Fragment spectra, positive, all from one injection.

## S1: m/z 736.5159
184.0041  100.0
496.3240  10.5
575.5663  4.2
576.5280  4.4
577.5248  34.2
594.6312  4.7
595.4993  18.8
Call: Ion formula probably C38H75NO10P+. It comes off at 14.9 min.

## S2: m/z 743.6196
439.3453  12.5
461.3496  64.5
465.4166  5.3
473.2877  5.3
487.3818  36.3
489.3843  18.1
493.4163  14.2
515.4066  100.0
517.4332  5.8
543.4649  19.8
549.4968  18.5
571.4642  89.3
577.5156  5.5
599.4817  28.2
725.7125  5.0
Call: Ion formula C45H84NaO6+; adduct and structure open. This ion alone may not settle the call. It comes off at 26.2 min.

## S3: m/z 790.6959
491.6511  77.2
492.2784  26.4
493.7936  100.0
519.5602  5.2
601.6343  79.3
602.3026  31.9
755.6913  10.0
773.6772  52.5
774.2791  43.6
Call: Ion formula probably C49H92NO6+. It comes off at 26.3 min.

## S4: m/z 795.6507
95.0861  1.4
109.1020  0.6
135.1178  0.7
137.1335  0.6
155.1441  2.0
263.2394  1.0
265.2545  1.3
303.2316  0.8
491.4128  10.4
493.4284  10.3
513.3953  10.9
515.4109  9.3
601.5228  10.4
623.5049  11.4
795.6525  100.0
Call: Ion C49H88NaO6+, likely [M+Na]+ of C49H88O6; structure open. Class: Glycerolipids. It comes off at 26.3 min.
Assigned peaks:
  95.0861 C7H11+
  109.1020 C8H13+
  135.1178 C10H15+
  137.1335 C10H17+
  155.1441 C10H19O+
  263.2394 C18H31O+
  265.2545 C18H33O+
  303.2316 C18H32NaO2+
  491.4128 C31H55O4+
  493.4284 C31H57O4+
  601.5228 C39H69O4+
  623.5049 C39H68NaO4+
  795.6525 precursor

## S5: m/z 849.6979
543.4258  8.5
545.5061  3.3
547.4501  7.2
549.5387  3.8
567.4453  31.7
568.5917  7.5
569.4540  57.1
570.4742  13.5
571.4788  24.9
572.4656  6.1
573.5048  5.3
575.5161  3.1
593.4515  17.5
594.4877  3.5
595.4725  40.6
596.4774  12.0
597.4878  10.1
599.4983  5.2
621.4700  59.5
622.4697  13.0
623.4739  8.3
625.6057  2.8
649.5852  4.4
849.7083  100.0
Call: Ion formula probably C53H94NaO6+. It comes off at 27.0 min.

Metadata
Organism or sample type: Homo sapiens
Mass spectrometer: LTQ Orbitrap Velos
Strain: HEK293T
Material: cells
Time: 48 h
Treatment: viral protein NSP13 plasmid
Study: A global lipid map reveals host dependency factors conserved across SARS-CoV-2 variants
